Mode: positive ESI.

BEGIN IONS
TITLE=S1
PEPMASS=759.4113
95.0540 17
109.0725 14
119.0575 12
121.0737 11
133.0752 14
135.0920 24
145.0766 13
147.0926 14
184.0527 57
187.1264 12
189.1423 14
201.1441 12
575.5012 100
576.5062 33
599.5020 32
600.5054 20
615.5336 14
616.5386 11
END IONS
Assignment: By mass alone: 133.0752 C8H9N2+. Observed at 358 s.

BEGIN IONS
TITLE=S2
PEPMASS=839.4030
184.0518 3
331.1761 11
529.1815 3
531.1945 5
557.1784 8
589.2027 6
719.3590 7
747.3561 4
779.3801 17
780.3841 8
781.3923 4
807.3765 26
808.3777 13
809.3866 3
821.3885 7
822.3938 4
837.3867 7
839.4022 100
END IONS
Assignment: Losses from the precursor: H2O to 821.3885, CH4O to 807.3765, C2H4O2 to 779.3801. Observed at 356 s.

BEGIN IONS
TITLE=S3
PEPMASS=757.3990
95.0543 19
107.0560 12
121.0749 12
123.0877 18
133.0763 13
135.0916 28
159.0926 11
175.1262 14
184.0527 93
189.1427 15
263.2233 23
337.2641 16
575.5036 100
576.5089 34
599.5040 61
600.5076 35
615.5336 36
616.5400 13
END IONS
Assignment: By mass alone: 133.0763 C8H9N2+. Observed at 355 s.

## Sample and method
Organism: Chroogomphus ochraceus
Instrument: impact HD
Study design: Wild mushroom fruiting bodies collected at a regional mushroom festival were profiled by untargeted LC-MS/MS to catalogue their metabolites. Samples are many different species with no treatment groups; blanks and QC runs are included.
Extract: methanol
Setting: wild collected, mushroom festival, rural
Material: mushroom fruiting body tissue
Dataset: Mount Pisgah Mushrooms 2019 Samples
